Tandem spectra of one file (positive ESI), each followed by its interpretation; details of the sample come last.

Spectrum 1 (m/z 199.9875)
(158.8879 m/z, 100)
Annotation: Reads as inorganic or metal-containing ion. (p = 0.65). Retention 5.1 min. Energy setting: 35.

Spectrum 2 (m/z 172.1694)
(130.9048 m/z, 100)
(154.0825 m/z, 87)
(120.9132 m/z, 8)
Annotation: Ion formula probably C10H22NO+. Much of the strong signal is not assigned to this ion. Retention 5.1 min. Energy setting: 35.

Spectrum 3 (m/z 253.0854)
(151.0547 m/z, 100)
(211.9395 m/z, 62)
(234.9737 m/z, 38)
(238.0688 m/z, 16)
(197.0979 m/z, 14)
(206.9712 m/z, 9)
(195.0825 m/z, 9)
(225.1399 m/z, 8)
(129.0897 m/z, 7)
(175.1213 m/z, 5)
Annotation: Ion formula probably C16H13O3+. Retention 5.1 min. Energy setting: 35.

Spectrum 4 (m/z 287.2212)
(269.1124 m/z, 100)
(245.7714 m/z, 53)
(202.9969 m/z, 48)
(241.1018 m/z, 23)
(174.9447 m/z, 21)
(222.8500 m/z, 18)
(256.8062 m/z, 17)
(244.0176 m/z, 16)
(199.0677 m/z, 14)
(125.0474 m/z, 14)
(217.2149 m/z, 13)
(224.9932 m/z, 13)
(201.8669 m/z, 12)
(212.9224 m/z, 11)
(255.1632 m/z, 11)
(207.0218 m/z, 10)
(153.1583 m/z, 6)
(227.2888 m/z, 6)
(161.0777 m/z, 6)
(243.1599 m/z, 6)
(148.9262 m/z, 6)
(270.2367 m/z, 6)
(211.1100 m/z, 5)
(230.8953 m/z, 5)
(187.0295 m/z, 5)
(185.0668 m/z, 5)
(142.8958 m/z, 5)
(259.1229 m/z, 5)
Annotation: Ion formula probably C16H31O4+. Much of the strong signal is not assigned to this ion. Retention 5.1 min. Energy setting: 35.

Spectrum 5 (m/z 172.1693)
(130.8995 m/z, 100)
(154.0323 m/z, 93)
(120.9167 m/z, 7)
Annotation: Ion formula probably C10H22NO+. Much of the strong signal is not assigned to this ion. Retention 5.2 min. Energy setting: 35.

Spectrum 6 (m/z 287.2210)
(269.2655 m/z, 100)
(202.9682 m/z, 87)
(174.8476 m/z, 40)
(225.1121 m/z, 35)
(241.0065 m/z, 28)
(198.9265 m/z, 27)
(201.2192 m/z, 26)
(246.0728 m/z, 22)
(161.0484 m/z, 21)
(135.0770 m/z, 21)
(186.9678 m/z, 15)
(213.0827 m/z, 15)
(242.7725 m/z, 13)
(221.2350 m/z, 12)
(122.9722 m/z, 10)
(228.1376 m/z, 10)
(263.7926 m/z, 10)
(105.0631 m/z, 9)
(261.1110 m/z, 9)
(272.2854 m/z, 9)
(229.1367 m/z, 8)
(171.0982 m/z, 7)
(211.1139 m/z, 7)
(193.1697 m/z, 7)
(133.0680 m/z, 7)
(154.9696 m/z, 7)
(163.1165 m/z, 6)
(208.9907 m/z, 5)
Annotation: Ion formula probably C16H31O4+. This scan alone may not settle the call. Much of the strong signal is not assigned to this ion. Retention 5.2 min. Energy setting: 35.

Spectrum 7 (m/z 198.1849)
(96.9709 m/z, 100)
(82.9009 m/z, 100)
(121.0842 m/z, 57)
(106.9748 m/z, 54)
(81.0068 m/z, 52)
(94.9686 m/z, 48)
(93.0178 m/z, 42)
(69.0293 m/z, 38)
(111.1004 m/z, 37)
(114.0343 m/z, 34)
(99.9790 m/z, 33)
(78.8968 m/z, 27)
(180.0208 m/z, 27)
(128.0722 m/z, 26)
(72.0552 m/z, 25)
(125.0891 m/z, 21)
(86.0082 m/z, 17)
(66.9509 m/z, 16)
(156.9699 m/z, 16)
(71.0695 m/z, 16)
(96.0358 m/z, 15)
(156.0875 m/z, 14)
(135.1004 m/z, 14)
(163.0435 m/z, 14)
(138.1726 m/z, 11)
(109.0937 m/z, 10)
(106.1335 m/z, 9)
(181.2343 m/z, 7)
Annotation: Ion formula probably C12H24NO+. Much of the strong signal is not assigned to this ion. Retention 5.3 min. Energy setting: 35.

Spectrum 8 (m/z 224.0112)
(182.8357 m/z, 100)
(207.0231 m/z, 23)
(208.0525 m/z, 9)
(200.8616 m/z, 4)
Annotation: Reads as inorganic or metal-containing ion. This scan alone may not settle the call. (p = 0.78) The spectrum may be mixed. Retention 5.3 min. Energy setting: 35.

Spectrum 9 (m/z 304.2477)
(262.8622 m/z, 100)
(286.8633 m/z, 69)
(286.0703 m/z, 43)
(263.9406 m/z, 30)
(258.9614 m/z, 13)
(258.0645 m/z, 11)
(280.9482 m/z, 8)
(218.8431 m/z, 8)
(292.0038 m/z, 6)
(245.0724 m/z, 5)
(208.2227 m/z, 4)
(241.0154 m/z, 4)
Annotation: Ion formula probably C16H34NO4+. This ion alone may not settle the call. Much of the strong signal is not assigned to this ion. Retention 5.3 min. Energy setting: 35.

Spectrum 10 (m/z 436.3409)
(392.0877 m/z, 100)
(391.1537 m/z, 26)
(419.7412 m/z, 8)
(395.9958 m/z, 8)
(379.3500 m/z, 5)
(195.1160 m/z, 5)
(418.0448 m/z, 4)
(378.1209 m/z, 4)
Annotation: Ion formula probably C26H46NO4+. This scan alone may not settle the call. Much of the strong signal is not assigned to this ion. Retention 5.4 min. Energy setting: 35.

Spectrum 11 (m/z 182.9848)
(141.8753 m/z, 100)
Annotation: Reads as inorganic or metal-containing ion. (p = 0.65). Retention 5.4 min. Energy setting: 35.

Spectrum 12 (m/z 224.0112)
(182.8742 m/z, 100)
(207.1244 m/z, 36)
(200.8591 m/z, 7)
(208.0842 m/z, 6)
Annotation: Reads as inorganic or metal-containing ion. This scan alone may not settle the call. (p = 0.78) The spectrum may be mixed. Retention 5.4 min. Energy setting: 35.

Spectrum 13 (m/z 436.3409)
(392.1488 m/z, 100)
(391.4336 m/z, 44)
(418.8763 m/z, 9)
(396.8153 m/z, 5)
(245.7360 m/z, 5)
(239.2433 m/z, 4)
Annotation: Ion formula probably C26H46NO4+. This scan alone may not settle the call. Much of the strong signal is not assigned to this ion. Retention 5.5 min. Energy setting: 35.

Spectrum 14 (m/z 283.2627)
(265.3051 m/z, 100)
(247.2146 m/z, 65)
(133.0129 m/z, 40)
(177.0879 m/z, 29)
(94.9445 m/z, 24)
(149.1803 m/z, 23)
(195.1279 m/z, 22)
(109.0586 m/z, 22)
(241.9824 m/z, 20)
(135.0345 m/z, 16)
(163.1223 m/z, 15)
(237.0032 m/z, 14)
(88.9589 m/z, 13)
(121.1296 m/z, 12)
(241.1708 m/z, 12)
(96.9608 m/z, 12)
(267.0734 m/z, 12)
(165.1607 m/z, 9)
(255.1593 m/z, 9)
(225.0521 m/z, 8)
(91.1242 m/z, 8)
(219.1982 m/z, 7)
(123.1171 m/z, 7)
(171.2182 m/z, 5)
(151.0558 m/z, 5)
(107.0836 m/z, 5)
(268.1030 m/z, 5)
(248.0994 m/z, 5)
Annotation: Ion formula probably C18H35O2+. Much of the strong signal is not assigned to this ion. Retention 5.5 min. Energy setting: 35.

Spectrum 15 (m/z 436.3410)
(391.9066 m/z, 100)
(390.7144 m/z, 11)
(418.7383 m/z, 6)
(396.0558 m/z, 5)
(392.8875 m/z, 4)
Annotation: Ion formula probably C26H46NO4+. This scan alone may not settle the call. Much of the strong signal is not assigned to this ion. Retention 5.5 min. Energy setting: 35.

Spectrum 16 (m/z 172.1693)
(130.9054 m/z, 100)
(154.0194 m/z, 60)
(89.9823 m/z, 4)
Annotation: Ion formula probably C10H22NO+. This scan alone may not settle the call. Much of the strong signal is not assigned to this ion. Retention 5.6 min. Energy setting: 35.

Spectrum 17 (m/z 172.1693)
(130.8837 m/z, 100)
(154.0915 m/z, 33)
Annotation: Ion formula probably C10H22NO+. Much of the strong signal is not assigned to this ion. Retention 5.6 min. Energy setting: 35.

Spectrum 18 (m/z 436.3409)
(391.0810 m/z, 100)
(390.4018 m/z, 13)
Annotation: Ion formula probably C26H46NO4+. This scan alone may not settle the call. Much of the strong signal is not assigned to this ion. Retention 5.6 min. Energy setting: 35.

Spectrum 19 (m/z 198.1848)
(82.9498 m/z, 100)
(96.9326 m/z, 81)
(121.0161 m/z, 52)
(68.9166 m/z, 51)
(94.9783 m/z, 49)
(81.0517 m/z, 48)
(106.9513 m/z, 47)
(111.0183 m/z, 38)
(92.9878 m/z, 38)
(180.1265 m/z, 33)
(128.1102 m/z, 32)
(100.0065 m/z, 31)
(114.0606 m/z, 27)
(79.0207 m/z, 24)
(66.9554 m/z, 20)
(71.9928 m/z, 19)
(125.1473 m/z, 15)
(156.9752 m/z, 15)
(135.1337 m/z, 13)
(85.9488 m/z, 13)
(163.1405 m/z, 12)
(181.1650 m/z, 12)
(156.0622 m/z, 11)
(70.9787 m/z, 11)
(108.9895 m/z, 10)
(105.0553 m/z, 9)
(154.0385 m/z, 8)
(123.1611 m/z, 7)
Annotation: The ion is C12H24NO+. This scan alone may not settle the call. Much of the strong signal is not assigned to this ion. Retention 5.6 min. Energy setting: 35.

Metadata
Listed for the study as a whole: Petroselinum crispum, blank sample
MS platform: LTQ-FT (Thermo Fisher Scientific)
Sample metadata: tissue: shoot; treatment: greenhouse grown, 34S labeled; organism: Petroselinum crispum; cultivar: Paramount
Project: LC-MS analysis of parsley
